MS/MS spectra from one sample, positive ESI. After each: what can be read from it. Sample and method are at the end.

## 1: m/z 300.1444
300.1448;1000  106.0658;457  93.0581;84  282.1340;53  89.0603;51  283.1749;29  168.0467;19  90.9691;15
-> Ranked ion formulas (unconfirmed): C14H22NO6+ (64% of fragment height). The first would be C14H21NO6 as [M+H]+. Under C14H22NO6+: peaks explained: 106.0658 C7H8N+, 89.0603 C4H9O2+. Elutes at 3.8 min. Energy setting: 40.

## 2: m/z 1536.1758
184.0735;1000(C5H15NO4P+)  125.0001;207(C2H6O4P+)  768.5907;182  794.6073;77  1536.1754;71(C88H165N2O14P2+ (precursor))  742.5756;29
-> Probably PC O-36:4, C44H82NO7P, as [2M+H]+. Another ion of the same compound would help confirm this. (p = 0.79). Elutes at 5.4 min. Energy setting: 40.

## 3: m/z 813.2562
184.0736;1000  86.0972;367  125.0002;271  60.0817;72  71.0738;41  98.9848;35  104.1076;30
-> By mass alone: 86.0972 C5H12N+, 60.0817 C3H10N+. The spectrum may be mixed. Elutes at 6.8 min. Energy setting: 40.

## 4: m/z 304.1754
113.0602;1000(C6H9O2+ (*CCOC(=O)C(=C)C))  301.7878;116  69.0346;108(C4H5O+ (*C(=O)C(=C)C))  91.0551;55(C7H7+)  51.9839;34  136.0722;34  244.8768;32  64.8865;32  51.9807;28
-> [M+NH4]+ of C14H22O6, probably C=C(C)C(=O)OCCOCCOCCOC(=O)C(=C)C. (p = 0.74). Elutes at 3.7 min. Energy setting: 40.
Possible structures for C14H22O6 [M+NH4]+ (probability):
C=C(C)C(=O)OCCOCCOCCOC(=O)C(=C)C (0.74)
none of these (0.26)

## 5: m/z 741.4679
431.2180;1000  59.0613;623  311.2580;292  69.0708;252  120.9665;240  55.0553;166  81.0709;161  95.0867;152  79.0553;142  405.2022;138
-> Tentative composition C38H71NaO10P+. Elutes at 3.9 min. Energy setting: 40.

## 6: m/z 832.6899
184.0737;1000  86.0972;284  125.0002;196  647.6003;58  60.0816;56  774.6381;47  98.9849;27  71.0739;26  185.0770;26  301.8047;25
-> By mass alone: 86.0972 C5H12N+, 60.0816 C3H10N+. Elutes at 6.7 min. Energy setting: 40.

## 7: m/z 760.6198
184.0735;1000(C5H15NO4P+)  86.0972;274(C5H12N+)  125.0001;201(C2H6O4P+)  60.0816;60(C3H10N+)  185.0770;59  71.0738;29  98.9847;26  104.1076;21
-> Probably PC O-35:1, C43H86NO7P, as [M+H]+. (p = 0.90) The spectrum may be mixed. Elutes at 6.2 min. Energy setting: 40.

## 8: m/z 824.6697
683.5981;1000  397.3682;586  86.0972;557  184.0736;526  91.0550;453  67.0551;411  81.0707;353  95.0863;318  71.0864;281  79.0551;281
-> Composition C46H93N2NaO6P+; not identified further. Likely class: Sphingolipids. What was isolated is the M+1 isotope of that ion. (p = 0.96) The spectrum may be mixed. Elutes at 7.2 min. Energy setting: 40.

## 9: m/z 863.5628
603.5357;1000  81.0707;246(C6H9+)  67.0550;234(C5H7+)  95.0862;229(C7H11+)  69.0707;222(C5H9+)  83.0863;152(C6H11+)  102.1283;119  184.0735;109(C9H12O4+•)  97.1019;101(C7H13+)  93.0706;91(C7H9+)
-> Composition C45H84O13P+; not identified further. Likely class: Glycerophospholipids. (p = 0.95). Elutes at 5.0 min. Energy setting: 40.

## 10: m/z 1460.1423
184.0735;1000(C5H15NO4P+)  718.5749;227  125.0001;195(C2H6O4P+)  742.5750;79  1460.1425;77(C82H161N2O14P2+ (precursor))  104.1075;23
-> Tentative composition C82H161N2O14P2+. Elutes at 5.5 min. Energy setting: 40.

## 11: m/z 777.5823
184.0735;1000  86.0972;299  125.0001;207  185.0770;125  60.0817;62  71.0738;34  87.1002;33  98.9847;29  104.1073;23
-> Probably PC 34:1;O, C42H82NO9P, as [M+H]+. What was isolated is the M+1 isotope of that ion. (p = 0.79). Elutes at 4.3 min. Energy setting: 40.

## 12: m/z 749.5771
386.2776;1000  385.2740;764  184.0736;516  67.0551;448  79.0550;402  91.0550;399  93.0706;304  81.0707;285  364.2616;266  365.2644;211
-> By mass alone: 93.0706 C7H9+, 91.0550 C7H7+, 81.0707 C6H9+, 79.0550 C6H7+, 67.0551 C5H7+. Commonly read as 91.0550 (benzyl or tropylium), though other structures fit. The spectrum may be mixed. Elutes at 5.3 min. Energy setting: 40.

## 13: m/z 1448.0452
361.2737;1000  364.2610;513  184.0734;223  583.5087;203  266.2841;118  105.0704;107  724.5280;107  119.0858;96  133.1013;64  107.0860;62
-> Composition C82H149N2O14P2+; not identified further. Another ion of the same compound would help confirm this. Elutes at 5.5 min. Energy setting: 40.

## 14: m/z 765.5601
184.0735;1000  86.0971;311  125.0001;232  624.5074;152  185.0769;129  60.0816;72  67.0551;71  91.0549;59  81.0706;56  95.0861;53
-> Probably PC O-36:6, C44H78NO7P, as [M+H]+. What was isolated is the M+1 isotope of that ion. (p = 0.82). Elutes at 4.9 min. Energy setting: 40.

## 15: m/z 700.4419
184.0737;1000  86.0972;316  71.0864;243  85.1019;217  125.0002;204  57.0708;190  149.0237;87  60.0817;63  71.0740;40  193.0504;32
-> By mass alone: 86.0972 C5H12N+, 85.1019 C6H13+, 71.0864 C5H11+. Elutes at 3.9 min. Energy setting: 40.

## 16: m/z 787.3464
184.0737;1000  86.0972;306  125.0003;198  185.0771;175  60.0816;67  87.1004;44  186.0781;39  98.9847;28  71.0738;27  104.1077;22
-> By mass alone: 86.0972 C5H12N+, 60.0816 C3H10N+. Elutes at 6.3 min. Energy setting: 40.

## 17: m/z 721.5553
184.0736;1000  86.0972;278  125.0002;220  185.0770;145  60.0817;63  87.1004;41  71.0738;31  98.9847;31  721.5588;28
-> Tentative composition C39H79NO8P+. Likely class: Glycerophospholipids. What was isolated is the M+1 isotope of that ion. (p = 0.88). Elutes at 5.1 min. Energy setting: 40.

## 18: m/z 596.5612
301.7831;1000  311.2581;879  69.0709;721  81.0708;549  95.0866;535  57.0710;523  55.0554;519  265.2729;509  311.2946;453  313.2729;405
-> By mass alone: 95.0866 C7H11+, 81.0708 C6H9+. Elutes at 7.1 min. Energy setting: 40.

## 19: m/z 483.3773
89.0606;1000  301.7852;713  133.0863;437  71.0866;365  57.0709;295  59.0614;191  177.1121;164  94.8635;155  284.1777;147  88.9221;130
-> By mass alone: 133.0863 C6H13O3+, 89.0606 C4H9O2+. Commonly read as 133.0863 (polyethylene glycol unit), 89.0606 (polyethylene glycol unit), though other structures fit. Elutes at 3.6 min. Energy setting: 40.

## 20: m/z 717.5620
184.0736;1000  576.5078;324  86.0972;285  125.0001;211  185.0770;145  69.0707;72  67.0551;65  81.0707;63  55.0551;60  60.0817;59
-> [M+H]+ of PC O-32:2, C40H78NO7P. What was isolated is the M+1 isotope of that ion. (p = 0.92) The spectrum may be mixed. Elutes at 5.3 min. Energy setting: 40.

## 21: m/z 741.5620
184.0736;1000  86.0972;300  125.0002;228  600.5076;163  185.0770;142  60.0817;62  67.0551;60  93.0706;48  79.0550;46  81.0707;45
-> Tentative composition C42H79NO7P+. Elutes at 5.1 min. Energy setting: 40.

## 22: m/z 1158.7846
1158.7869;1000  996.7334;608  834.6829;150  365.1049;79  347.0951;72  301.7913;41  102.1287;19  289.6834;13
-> Composition C60H113NNaO18+; not identified further. Another ion of the same compound would help confirm this. Elutes at 7.4 min. Energy setting: 40.

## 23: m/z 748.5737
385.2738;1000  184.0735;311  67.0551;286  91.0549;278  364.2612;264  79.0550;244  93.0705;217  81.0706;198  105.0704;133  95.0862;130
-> By mass alone: 105.0704 C8H9+, 95.0862 C7H11+, 93.0705 C7H9+, 91.0549 C7H7+, 81.0706 C6H9+, 79.0550 C6H7+, 67.0551 C5H7+. Commonly read as 91.0549 (benzyl or tropylium), though other structures fit. The spectrum may be mixed. Elutes at 5.4 min. Energy setting: 40.

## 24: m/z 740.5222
599.5044;1000  313.2739;413  91.0549;306(C7H7+)  57.0708;284(C4H9+)  67.0551;243(C5H7+)  95.0862;221(C7H11+)  81.0706;202(C6H9+)  79.0550;188(C6H7+)  71.0864;174(C5H11+)  105.0705;155(C8H9+)
-> Composition C41H75NO8P+; not identified further. Likely class: Glycerophospholipids. (p = 1.00). Elutes at 5.3 min. Energy setting: 40.

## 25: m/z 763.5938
184.0737;1000(C5H15NO4P+)  185.0771;369  86.0972;338(C5H12N+)  186.0780;279  125.0002;232(C2H6O4P+)  87.1004;101  60.0817;76(C3H10N+)  127.0044;45  71.0738;40  98.9849;35
-> Tentative composition C41H84N2O8P+. (p = 0.68). Elutes at 5.6 min. Energy setting: 40.

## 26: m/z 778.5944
184.0735;1000(C5H15NO4P+)  86.0971;280(C5H12N+)  125.0001;194(C2H6O4P+)  60.0816;63(C3H10N+)  71.0738;32  98.9848;27
-> C42H85NO9P+; most likely C42H85NO9P as [M]+. No structure assigned. (p = 0.75) The spectrum may be mixed. Elutes at 4.2 min. Energy setting: 40.

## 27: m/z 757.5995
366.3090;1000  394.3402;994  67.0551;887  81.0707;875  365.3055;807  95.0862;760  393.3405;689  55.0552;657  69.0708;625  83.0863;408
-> By mass alone: 95.0862 C7H11+, 83.0863 C6H11+, 81.0707 C6H9+, 69.0708 C5H9+, 67.0551 C5H7+. Elutes at 7.0 min. Energy setting: 40.

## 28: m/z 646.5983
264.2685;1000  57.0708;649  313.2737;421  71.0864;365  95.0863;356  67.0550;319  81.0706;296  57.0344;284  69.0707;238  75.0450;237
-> By mass alone: 95.0863 C7H11+, 81.0706 C6H9+, 75.0450 C3H7O2+, 71.0864 C5H11+, 69.0707 C5H9+, 67.0550 C5H7+. Elutes at 6.9 min. Energy setting: 40.

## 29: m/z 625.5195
339.2899;1000  67.0551;892(C5H7+)  625.5206;812(C41H69O4+ (precursor))  91.0550;802(C7H7+)  81.0707;712(C6H9+)  95.0863;694(C7H11+)  69.0708;669(C5H9+)  79.0551;601(C6H7+)  55.0552;575(C4H7+)  93.0707;471(C7H9+)
-> Composition C41H69O4+; not identified further. Likely class: Glycerolipids. (p = 0.99). Elutes at 4.5 min. Energy setting: 40.

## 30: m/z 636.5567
339.2900;1000  337.2743;734  67.0551;708(C5H7+)  81.0707;633(C6H9+)  95.0863;617(C7H11+)  69.0708;577(C5H9+)  55.0551;480(C4H7+)  601.5184;446  83.0864;359(C6H11+)  93.0706;255(C7H9+)
-> Composition C39H74NO5+; not identified further. Likely class: Glycerolipids. (p = 1.00). Elutes at 6.6 min. Energy setting: 40.

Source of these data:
Species: Homo sapiens
MS platform: Thermo Q Exactive HF hybrid Orbitrap
Sample metadata: strain: A549; time: 4 days; treatment: mock infection (DMEM only); material: A549 cells
Data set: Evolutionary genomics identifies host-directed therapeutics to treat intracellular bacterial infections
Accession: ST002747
